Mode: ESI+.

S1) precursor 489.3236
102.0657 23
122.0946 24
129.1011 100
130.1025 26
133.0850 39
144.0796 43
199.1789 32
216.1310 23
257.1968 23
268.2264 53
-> No confident formula. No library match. tR 449 s.

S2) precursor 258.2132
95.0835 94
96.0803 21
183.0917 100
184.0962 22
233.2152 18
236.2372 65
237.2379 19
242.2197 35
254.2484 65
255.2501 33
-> No confident formula. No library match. tR 489 s.

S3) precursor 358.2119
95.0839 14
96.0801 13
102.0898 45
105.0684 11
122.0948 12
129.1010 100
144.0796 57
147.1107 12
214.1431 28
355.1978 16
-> Tentative formulas, best first: C20H28N3O3+ (84% of fragment height); C17H32N3O3S+ (84% of fragment height). If right, neutral C20H27N3O3, [M+H]+. Assuming C20H28N3O3+: peaks explained: 214.1431 C11H20NO3+, 147.1107 C6H15N2O2+, 144.0796 C10H10N+, 122.0948 C8H12N+, 105.0684 C8H9+, 102.0898 C5H12NO+, 96.0801 C6H10N+, 95.0839 C7H11+. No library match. tR 491 s.

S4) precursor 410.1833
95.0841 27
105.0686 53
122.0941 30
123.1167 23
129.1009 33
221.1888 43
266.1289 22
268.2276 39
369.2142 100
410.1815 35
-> By mass alone: 123.1167 C9H15+. No confident formula. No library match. tR 509 s.

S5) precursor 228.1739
117.0556 41
118.0645 25 <C8H8N+>
130.0632 44 <C9H8N+>
131.0689 11
132.0450 16
133.0851 14
143.0717 100
144.0792 27 <C10H10N+>
156.0811 20 <C11H10N+>
228.1751 89 <C16H22N+ precursor>
-> Ion formula probably C16H22N+. tR 527 s.
Candidates for C16H21N [M+H]+, with the chance of each: 14% 3-[(Z)-oct-5-enyl]-1H-indole, CCC=CCCCCc1c[nH]c2ccccc12; 86% something else

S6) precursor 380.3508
98.0952 7 <C6H12N+>
110.0942 8 <C7H12N+>
124.1104 30 <C8H14N+>
135.1041 6
208.2057 7 <C14H26N+>
234.2209 81 <C16H28N+>
235.2255 24
252.2314 100 <C16H30NO+>
253.2351 7
380.3514 52 <C24H46NO2+ precursor>
-> Ion formula probably C24H46NO2+. tR 611 s.

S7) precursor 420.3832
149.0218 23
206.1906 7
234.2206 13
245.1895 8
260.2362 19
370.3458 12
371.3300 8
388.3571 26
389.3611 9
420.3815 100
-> Mass differences fit CH4O to 388.3571. No confident formula. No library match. tR 687 s.

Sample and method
Organism or sample type: Xenorhabdus
Instrument: impact
Preparation in this study: Bacterial culture extracts analysed by UPLC-HRMS on a Bruker impact QTOF instrument.
Project: Xenorhabdus Photorhabdus GoetheUni
